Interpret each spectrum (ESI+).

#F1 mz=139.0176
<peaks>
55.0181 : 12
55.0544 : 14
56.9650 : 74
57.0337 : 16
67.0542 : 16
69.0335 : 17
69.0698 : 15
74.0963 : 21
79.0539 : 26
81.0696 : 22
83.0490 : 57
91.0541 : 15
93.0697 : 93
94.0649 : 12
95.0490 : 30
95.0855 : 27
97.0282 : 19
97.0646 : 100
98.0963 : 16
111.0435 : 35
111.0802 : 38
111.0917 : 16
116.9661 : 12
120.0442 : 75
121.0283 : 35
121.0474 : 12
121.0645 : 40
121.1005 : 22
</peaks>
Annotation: Likely calcium adduct ion: CaC4H7N2O+. This scan alone may not settle the call. Estimated probability 0.77. tR 5.4 min.

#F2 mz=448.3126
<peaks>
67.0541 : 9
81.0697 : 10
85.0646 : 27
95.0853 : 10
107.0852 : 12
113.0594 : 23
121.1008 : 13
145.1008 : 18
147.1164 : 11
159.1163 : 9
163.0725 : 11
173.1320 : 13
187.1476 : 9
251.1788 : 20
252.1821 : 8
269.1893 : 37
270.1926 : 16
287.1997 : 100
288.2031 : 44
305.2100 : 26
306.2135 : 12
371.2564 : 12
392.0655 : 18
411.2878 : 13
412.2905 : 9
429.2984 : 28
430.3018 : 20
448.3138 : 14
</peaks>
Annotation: The ion is C27H43O5+. The selected precursor is its M+1 isotope peak. Estimated probability 0.98. tR 5.2 min.

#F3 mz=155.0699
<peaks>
55.0544 : 2 C4H7+
58.0653 : 7
67.0542 : 6 C5H7+ (C3H4O3 lost)
71.0490 : 1 C4H7O+ (C4H4O2 lost)
72.9370 : 3
79.0540 : 2 C6H7+ (C2H4O3 lost)
81.0697 : 12 C6H9+ (C2H2O3 lost)
83.0853 : 2 C6H11+ (C2O3 lost)
90.9474 : 1
91.0540 : 2 C7H7+ (CH2O2 + H2O lost)
95.0489 : 7 C6H7O+ (C2H4O2 lost)
95.0853 : 4
109.0281 : 8 C6H5O2+ (C2H6O lost)
109.0645 : 10 C7H9O+ (CH2O2 lost)
109.1009 : 5
111.0436 : 2 C6H7O2+ (C2H4O lost)
113.0594 : 2 C6H9O2+ (C2H2O lost)
113.9634 : 8
114.0911 : 4
127.0387 : 22 C6H7O3+ (C2H4 lost)
128.1066 : 2
131.9740 : 4
136.0387 : 2
137.0230 : 33
137.0594 : 14 C8H9O2+ (H2O lost)
137.0956 : 2
138.0265 : 2
155.0698 : 100 C8H11O3+ (precursor)
</peaks>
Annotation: Likely formula C8H10O3 ([M+H]+, ion C8H11O3+). Estimated probability 0.74. tR 5.5 min.

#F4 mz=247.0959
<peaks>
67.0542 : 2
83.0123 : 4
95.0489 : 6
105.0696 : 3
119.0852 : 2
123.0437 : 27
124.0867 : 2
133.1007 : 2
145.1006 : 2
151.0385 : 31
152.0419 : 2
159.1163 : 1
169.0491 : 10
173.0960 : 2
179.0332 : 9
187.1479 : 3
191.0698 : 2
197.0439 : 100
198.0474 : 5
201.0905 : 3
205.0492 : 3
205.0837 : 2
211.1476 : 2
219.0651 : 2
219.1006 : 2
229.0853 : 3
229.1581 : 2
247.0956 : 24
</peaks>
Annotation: Likely formula C14H14O4 ([M+H]+, ion C14H15O4+). Some main peaks are unassigned, so the spectrum may be mixed. tR 5.4 min.

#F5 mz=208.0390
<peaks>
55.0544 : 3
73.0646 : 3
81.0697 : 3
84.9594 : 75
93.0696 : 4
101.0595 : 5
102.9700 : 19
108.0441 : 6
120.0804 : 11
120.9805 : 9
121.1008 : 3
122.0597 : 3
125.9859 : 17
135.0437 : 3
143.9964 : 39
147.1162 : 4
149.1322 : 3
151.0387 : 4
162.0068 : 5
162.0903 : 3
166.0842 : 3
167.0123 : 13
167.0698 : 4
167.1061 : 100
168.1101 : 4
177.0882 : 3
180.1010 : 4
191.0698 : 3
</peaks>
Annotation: Likely calcium adduct ion: CaC7H10N3O2+. Estimated probability 0.53. tR 5.4 min.

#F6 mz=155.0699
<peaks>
58.0653 : 7
67.0542 : 6 C5H7+ (C3H4O3 lost)
69.0698 : 1 C5H9+ (C3H2O3 lost)
71.0490 : 2 C4H7O+ (C4H4O2 lost)
72.9370 : 4
79.0541 : 2 C6H7+ (C2H4O3 lost)
81.0697 : 12 C6H9+ (C2H2O3 lost)
83.0489 : 1 C5H7O+ (C3H4O2 lost)
83.0853 : 2 C6H11+ (C2O3 lost)
90.9474 : 2
91.0540 : 1 C7H7+ (CH2O2 + H2O lost)
95.0489 : 6 C6H7O+ (C2H4O2 lost)
95.0853 : 4
109.0281 : 8 C6H5O2+ (C2H6O lost)
109.0645 : 10 C7H9O+ (CH2O2 lost)
109.1009 : 5
111.0437 : 2 C6H7O2+ (C2H4O lost)
113.0593 : 2 C6H9O2+ (C2H2O lost)
113.9634 : 11
114.0911 : 3
127.0386 : 20 C6H7O3+ (C2H4 lost)
128.1066 : 2
131.9739 : 7
136.0387 : 1
137.0230 : 30
137.0594 : 15 C8H9O2+ (H2O lost)
138.0267 : 2
155.0698 : 100 C8H11O3+ (precursor)
</peaks>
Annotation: Likely formula C8H10O3 ([M+H]+, ion C8H11O3+). Estimated probability 0.74. tR 5.3 min.

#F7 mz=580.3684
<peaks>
58.0653 : 26 C3H8N+
70.0650 : 14 C4H8N+
86.0598 : 15 C4H8NO+
86.0962 : 20 C5H12N+
100.1118 : 30 C6H14N+
114.0547 : 47 C5H8NO2+
143.0812 : 27 C6H11N2O2+
161.0917 : 7 C6H13N2O3+
166.1222 : 9 C10H16NO+
184.1327 : 8 C10H18NO2+
194.1171 : 100 C11H16NO2+
195.1202 : 6
199.1437 : 9 C10H19N2O2+
212.1277 : 8 C11H18NO3+
241.1541 : 16 C12H21N2O3+
257.1488 : 25 C12H21N2O4+
269.1487 : 14 C13H21N2O4+
279.2056 : 6 C16H27N2O2+
326.2063 : 25 C16H28N3O4+
354.2018 : 12 C17H28N3O5+
354.2395 : 5
425.2750 : 13 C21H37N4O5+
439.2899 : 52 C22H39N4O5+
440.2932 : 7
453.2652 : 5
467.2846 : 31 C23H39N4O6+
552.3749 : 15 C28H50N5O6+ (CO lost)
580.3699 : 28 C29H50N5O7+ (precursor)
</peaks>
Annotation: [M+H]+ of C29H49N5O7; a weak lead is CCC(C)C1NC(=O)C2CCCN2C(=O)C(C(C)C)OC(=O)CCNC(=O)C(C)N(C)C(=O)C(C(C)C)N(C)C1=O or something close to it. Class: Peptidomimetics. Estimated probability 0.51. tR 5.5 min.

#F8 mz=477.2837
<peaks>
81.0697 : 3
85.0646 : 7 C5H9O+
95.0489 : 3
95.0853 : 3
113.0594 : 5 C6H9O2+
171.1163 : 2
177.0900 : 3
197.1315 : 3
209.1321 : 5 C16H17+
211.1475 : 4
221.1322 : 2
226.1346 : 69 C16H18O+•
227.1382 : 7
235.1473 : 6 C18H19+
253.1580 : 9 C18H21O+
263.1423 : 5
269.1529 : 4
271.1686 : 4
281.1529 : 21
299.1632 : 100 C19H23O3+
300.1667 : 12
317.1735 : 5 C19H25O4+
401.2307 : 6 C24H33O5+ (C3H8O2 lost)
436.2079 : 6
441.2603 : 2
459.2726 : 20 C27H39O6+ (H2O lost)
460.2765 : 4
477.2849 : 9 C27H41O7+ (precursor)
</peaks>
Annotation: Likely formula C27H40O7 ([M+H]+, ion C27H41O7+). Estimated probability 0.82. tR 5.2 min.

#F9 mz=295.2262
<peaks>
67.0542 : 24 C5H7+
69.0699 : 11 C5H9+
71.0855 : 17 C5H11+
79.0540 : 10 C6H7+
81.0697 : 29 C6H9+
83.0853 : 11 C6H11+
93.0697 : 20 C7H9+
95.0853 : 35 C7H11+
99.0802 : 18 C6H11O+
105.0696 : 13 C8H9+
107.0853 : 19 C8H11+
109.1009 : 34 C8H13+
119.0853 : 14 C9H11+
121.1010 : 23 C9H13+
133.1010 : 14 C10H13+
135.1165 : 14 C10H15+
145.1009 : 9 C11H13+
147.1165 : 12 C11H15+
151.1114 : 11 C10H15O+
161.1323 : 10 C12H17+
163.1116 : 9 C11H15O+
175.1113 : 100
176.1147 : 42
241.0855 : 11
259.0957 : 15
276.2033 : 14
277.2149 : 37 C18H29O2+ (H2O lost)
278.2471 : 10
</peaks>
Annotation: The ion is C18H31O3+. Estimated probability 1.00. tR 5.1 min.

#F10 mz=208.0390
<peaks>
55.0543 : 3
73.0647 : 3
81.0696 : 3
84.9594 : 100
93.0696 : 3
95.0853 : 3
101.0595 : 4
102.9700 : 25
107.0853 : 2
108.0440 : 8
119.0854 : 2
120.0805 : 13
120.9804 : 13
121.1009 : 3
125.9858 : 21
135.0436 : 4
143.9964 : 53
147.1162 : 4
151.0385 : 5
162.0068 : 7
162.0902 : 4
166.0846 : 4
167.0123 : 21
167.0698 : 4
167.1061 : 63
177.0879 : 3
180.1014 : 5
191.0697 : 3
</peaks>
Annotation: Likely calcium adduct ion: CaC7H10N3O2+. Estimated probability 0.53. tR 5.6 min.

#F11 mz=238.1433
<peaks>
69.0698 : 2
81.0697 : 6 C6H9+
109.0645 : 6 C7H9O+
115.0386 : 2
122.0597 : 3
125.0230 : 4
125.0594 : 3
133.0645 : 2
136.1118 : 11 C9H14N+
137.0594 : 17 C8H9O2+
139.0386 : 4
139.0750 : 3
142.0496 : 4
150.1272 : 4 C10H16N+ (C3H4O3 lost)
151.0752 : 2
153.0905 : 10 C9H13O2+ (C4H7NO lost)
163.0731 : 2
168.1376 : 2
178.1221 : 14 C11H16NO+ (C2H4O2 lost)
180.1013 : 3
181.0854 : 6 C10H13O3+ (C3H7N lost)
196.1328 : 9 C11H18NO2+ (C2H2O lost)
197.0803 : 59
198.0828 : 4
198.1119 : 100 C10H16NO3+ (C3H4 lost)
210.1481 : 3
221.0804 : 2
238.1429 : 15 C13H20NO3+ (precursor)
</peaks>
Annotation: Ion formula probably C13H20NO3+. Estimated probability 0.62. tR 5.0 min.

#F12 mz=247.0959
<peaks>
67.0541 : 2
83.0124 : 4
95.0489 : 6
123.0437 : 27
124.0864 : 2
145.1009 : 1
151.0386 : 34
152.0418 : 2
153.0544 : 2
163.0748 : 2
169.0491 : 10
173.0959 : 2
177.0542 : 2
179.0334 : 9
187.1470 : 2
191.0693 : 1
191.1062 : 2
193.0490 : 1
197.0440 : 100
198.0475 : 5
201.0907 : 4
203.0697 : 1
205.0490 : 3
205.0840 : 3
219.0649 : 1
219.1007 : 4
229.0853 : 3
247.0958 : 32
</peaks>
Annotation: Likely formula C14H14O4 ([M+H]+, ion C14H15O4+). tR 5.2 min.

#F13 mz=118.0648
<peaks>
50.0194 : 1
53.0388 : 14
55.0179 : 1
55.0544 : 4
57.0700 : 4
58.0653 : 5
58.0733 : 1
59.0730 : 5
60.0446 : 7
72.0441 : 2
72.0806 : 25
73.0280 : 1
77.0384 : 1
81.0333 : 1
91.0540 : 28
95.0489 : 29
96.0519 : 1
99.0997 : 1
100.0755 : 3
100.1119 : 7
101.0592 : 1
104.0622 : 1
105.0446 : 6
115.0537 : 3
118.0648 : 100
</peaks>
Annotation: Ion formula probably C8H8N+. tR 5.0 min.

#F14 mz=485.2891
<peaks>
67.0542 : 18 C5H7+
81.0697 : 8 C6H9+
85.0646 : 46 C5H9O+
95.0489 : 17 C6H7O+
95.0854 : 9 C7H11+
97.0646 : 8 C6H9O+
107.0852 : 8 C8H11+
113.0594 : 26 C6H9O2+
145.1005 : 8 C11H13+
161.0955 : 10 C11H13O+
169.1004 : 15 C13H13+
183.1162 : 12 C14H15+
191.1064 : 10 C12H15O2+
195.1165 : 12 C15H15+
210.1390 : 14 C16H18+•
221.1323 : 9 C17H17+
223.1474 : 29 C17H19+
237.1638 : 8 C18H21+
247.1477 : 9 C19H19+
265.1582 : 30 C19H21O+
267.1733 : 9 C19H23O+
283.1684 : 100 C19H23O2+
284.1718 : 12
407.2541 : 10
423.2321 : 9
425.2658 : 8
445.2933 : 19
485.2867 : 78 C29H41O6+ (precursor)
</peaks>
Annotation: Ion formula probably C29H41O6+. Estimated probability 0.76. tR 5.2 min.

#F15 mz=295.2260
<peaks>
67.0542 : 58 C5H7+
69.0698 : 25 C5H9+
71.0854 : 58 C5H11+
79.0541 : 21 C6H7+
81.0697 : 62 C6H9+
83.0853 : 44 C6H11+
93.0697 : 38 C7H9+
95.0853 : 46 C7H11+
99.0802 : 58 C6H11O+
105.0696 : 18 C8H9+
107.0853 : 37 C8H11+
109.1010 : 35 C8H13+
111.0801 : 23 C7H11O+
119.0852 : 22 C9H11+
121.1009 : 39 C9H13+
133.1008 : 21 C10H13+
135.1166 : 32 C10H15+
145.1009 : 26 C11H13+
147.0678 : 27
147.1164 : 20 C11H15+
149.1321 : 20 C11H17+
151.1114 : 45 C10H15O+
161.1321 : 28 C12H17+
163.1112 : 32 C11H15O+
241.0854 : 34
259.0936 : 20
259.2049 : 32 C18H27O+ (2 H2O lost)
277.2155 : 100 C18H29O2+ (H2O lost)
</peaks>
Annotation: A weak lead: FA 18:3;O, C18H30O3, [M+H]+. Estimated probability 0.53. tR 5.2 min.

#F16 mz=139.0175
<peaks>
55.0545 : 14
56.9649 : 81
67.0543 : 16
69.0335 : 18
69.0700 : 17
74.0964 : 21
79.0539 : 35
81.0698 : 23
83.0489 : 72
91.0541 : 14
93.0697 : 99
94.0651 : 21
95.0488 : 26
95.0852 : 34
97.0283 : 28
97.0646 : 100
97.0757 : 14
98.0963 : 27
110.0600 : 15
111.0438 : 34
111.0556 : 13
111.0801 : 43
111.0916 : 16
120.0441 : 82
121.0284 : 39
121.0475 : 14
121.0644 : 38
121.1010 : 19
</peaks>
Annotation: Likely calcium adduct ion: CaC4H7N2O+. This scan alone may not settle the call. Estimated probability 0.77. tR 5.6 min.

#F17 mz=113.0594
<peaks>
53.0025 : 2
56.0498 : 1
57.0337 : 1
58.0653 : 1
67.0542 : 4 C5H7+ (CH2O2 lost)
68.0494 : 2
69.0334 : 67 C4H5O+ (C2H4O lost)
69.0698 : 3 C5H9+ (CO2 lost)
70.0286 : 4
70.0366 : 2
70.0651 : 6
71.0490 : 2
72.0807 : 1
79.0541 : 4
85.0645 : 1
86.0599 : 1
86.0963 : 1
95.0489 : 4 C6H7O+ (H2O lost)
95.0853 : 2
96.0077 : 2
96.0806 : 10
97.0646 : 1
113.0594 : 100 C6H9O2+ (precursor)
</peaks>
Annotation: [M+H-H2O]+ of C6H10O3; best candidate, uncertain: (Hydroxyethyl)methacrylate, C=C(C)C(=O)OCCO. Estimated probability 0.67. tR 5.1 min.
Ranked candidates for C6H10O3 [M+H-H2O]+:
- 67% (Hydroxyethyl)methacrylate, C=C(C)C(=O)OCCO
- 33% other

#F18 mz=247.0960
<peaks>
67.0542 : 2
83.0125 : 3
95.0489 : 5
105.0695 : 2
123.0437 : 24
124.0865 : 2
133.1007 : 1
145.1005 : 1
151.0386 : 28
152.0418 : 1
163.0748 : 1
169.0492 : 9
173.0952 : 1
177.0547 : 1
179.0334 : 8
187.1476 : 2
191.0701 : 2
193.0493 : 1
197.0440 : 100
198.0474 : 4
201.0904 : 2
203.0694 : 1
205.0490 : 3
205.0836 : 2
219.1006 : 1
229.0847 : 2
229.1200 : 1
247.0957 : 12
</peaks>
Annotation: Likely formula C14H14O4 ([M+H]+, ion C14H15O4+). Some main peaks are unassigned, so the spectrum may be mixed. tR 5.0 min.

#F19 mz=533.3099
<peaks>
67.0542 : 7 C5H7+
81.0697 : 8 C6H9+
85.0646 : 7 C5H9O+
93.0696 : 4 C7H9+
95.0489 : 7 C6H7O+
95.0853 : 8 C7H11+
107.0852 : 6 C8H11+
109.1009 : 5 C8H13+
113.0593 : 9 C6H9O2+
121.1009 : 7 C9H13+
145.1008 : 6 C11H13+
157.1007 : 10 C12H13+
159.1164 : 6 C12H15+
171.1164 : 6 C13H15+
195.1164 : 5 C15H15+
209.1320 : 5 C16H17+
236.1552 : 11 C18H20+•
251.1787 : 34 C19H23+
261.2205 : 9 C18H29O+
269.1892 : 100 C19H25O+
270.1929 : 11
281.2255 : 5 C21H29+
287.1996 : 15 C19H27O2+
353.2685 : 11 C21H37O4+
373.1997 : 8 C22H29O5+
411.2878 : 22 C27H39O3+
515.2989 : 14 C30H43O7+ (H2O lost)
533.3078 : 7 C30H45O8+ (precursor)
</peaks>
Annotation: Likely formula C30H44O8 ([M+H]+, ion C30H45O8+). Estimated probability 0.77. tR 5.2 min.

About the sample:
Organism: Alternaria
MS platform: Q Exactive
Study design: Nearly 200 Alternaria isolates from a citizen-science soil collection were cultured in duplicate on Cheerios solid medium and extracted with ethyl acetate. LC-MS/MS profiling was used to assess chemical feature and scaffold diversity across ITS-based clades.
Time: 3 weeks
Method: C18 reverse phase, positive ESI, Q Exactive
Extract: ethyl acetate
Material: fungal culture extract
Title: Chemical and Genetic Fungal Diversity
Keywords: LCMS, ALTERNARIA
